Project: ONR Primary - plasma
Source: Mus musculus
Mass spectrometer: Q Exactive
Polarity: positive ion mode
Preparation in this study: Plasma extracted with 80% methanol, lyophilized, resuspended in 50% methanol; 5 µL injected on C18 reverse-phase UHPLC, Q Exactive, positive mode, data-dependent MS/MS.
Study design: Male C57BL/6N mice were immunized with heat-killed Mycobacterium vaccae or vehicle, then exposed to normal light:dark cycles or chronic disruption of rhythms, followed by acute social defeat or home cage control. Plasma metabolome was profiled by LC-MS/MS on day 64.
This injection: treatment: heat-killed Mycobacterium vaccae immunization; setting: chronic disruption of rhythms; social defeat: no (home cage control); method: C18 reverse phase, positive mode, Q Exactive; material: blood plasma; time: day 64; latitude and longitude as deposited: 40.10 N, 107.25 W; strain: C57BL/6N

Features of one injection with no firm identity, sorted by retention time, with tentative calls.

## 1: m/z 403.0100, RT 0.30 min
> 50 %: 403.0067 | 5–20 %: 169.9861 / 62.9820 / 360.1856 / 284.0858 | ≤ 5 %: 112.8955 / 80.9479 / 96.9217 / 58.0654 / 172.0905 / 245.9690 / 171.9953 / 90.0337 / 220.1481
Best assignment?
Small ions: 90.0337 C6H4N+, 58.0654 C3H8N+. No confident formula. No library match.

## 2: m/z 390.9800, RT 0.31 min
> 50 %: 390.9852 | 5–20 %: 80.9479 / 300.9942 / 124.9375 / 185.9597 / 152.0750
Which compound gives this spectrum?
Reads as inorganic or metal-containing ion.

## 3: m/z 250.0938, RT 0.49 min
> 50 %: 136.0616 [C5H6N5+ (C5H6O3 lost)] | 5–20 %: 250.0925 [C10H12N5O3+ (precursor)] / 222.0436 / 240.0549 | ≤ 5 %: 232.0829 [C10H10N5O2+ (H2O lost)] / 56.9652 / 137.0653 / 162.0772 / 178.0722 / 134.0711 / 89.9992 / 57.0340 / 116.0704
What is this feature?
Ion formula C10H12N5O3+; adduct and structure open.
Structure candidates, most likely first: Adenosine, Nc1ncnc2c1ncn2C1OC(CO)C(O)C1O as [M+H-H2O]+ 30% | Nc1ncnc2c1ncn2C1OC(CO)=CC1O as [M+H]+ 7% | 5-(6-aminopurin-9-yl)-3-hydroxyoxolane-2-carbaldehyde, Nc1ncnc2c1ncn2C1CC(O)C(C=O)O1 as [M+H]+ 5% | none of these 58%

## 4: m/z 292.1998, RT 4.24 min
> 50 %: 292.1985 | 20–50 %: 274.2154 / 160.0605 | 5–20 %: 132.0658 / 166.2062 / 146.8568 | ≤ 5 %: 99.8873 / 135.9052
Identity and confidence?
No confident formula. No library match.

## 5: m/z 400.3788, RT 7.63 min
> 50 %: 311.2940 [C20H39O2+ (C4H11NO lost)] | 5–20 %: 265.1076 / 400.3785 [C24H50NO3+ (precursor)] / 146.1792 / 228.9034 / 72.9149 / 77.0084 / 71.9044
Identity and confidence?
Best ion formula, uncertain: C24H50NO3+.

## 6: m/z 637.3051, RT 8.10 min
> 50 %: 337.0227 [C11H15O8P2+] / 57.0704 [C4H9+] / 147.1166 [C11H15+] / 581.2396 / 83.0490 [C5H7O+] | 20–50 %: 393.0865 [C15H23O8P2+] / 525.1776 / 239.0463 [C11H12O4P+] | 5–20 %: 637.3047 [C33H51O8P2+ (precursor)] / 469.1182 [C21H27O8P2+ (C12H24 lost)] / 366.3888 / 292.8749 / 480.0718 / 119.9998
Which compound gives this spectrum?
[M+H]+ of C33H50O8P2; best candidate, uncertain: CC(C)(C)c1ccc(OP2(=O)OCC3(CO2)COP(=O)(Oc2ccc(C(C)(C)C)cc2C(C)(C)C)OC3)c(C(C)(C)C)c1.
Structure candidates for C33H50O8P2 [M+H]+, most likely first: CC(C)(C)c1ccc(OP2(=O)OCC3(CO2)COP(=O)(Oc2ccc(C(C)(C)C)cc2C(C)(C)C)OC3)c(C(C)(C)C)c1 64% | none of these 36%

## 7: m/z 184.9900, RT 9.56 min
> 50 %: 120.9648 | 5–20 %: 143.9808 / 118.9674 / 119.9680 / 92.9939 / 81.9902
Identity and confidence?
Reads as inorganic or metal-containing ion.

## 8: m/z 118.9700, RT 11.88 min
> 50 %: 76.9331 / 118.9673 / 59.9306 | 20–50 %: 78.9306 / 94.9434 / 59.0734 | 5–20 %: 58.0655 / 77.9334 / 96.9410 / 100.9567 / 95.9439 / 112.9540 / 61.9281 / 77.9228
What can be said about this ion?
Reads as inorganic or metal-containing ion.
